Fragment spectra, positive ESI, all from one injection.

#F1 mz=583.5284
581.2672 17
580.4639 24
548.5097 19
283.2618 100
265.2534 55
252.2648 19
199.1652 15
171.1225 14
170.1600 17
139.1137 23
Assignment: Ion formula probably C36H71O5+. tR 577 s.

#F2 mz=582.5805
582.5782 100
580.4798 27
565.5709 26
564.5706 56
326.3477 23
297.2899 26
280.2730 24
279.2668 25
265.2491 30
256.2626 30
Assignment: Ion formula probably C37H76NO3+. tR 558 s.

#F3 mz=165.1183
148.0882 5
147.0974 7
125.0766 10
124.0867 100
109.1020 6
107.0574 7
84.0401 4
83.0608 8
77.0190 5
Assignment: No annotation. tR 570 s.

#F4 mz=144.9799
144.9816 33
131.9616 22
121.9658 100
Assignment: Likely inorganic or metal-containing ion. A better scan would help confirm this. (p = 0.68). tR 584 s.

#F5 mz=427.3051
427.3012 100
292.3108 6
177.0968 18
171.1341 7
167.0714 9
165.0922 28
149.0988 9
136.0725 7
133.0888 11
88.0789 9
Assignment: Ion formula probably C22H44NaO6+. A better scan would help confirm this. tR 572 s.

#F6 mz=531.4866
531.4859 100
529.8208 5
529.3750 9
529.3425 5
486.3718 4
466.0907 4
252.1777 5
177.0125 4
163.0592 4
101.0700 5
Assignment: The ion is C32H64N2NaO2+. This ion alone may not settle the call. tR 586 s.

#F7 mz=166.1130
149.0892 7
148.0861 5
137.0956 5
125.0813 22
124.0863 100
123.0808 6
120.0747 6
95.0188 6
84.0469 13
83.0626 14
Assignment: No annotation. tR 581 s.

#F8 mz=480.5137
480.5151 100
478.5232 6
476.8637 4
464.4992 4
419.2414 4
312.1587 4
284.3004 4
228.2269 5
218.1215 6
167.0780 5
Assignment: Ion formula probably C32H66NO+. A better scan would help confirm this. tR 563 s.

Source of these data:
Organism or sample type: Homo sapiens
Instrument: maXis
Study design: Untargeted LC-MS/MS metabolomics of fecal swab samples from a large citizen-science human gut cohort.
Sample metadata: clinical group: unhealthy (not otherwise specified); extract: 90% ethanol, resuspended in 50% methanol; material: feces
Dataset: AmericanGut3K dataset
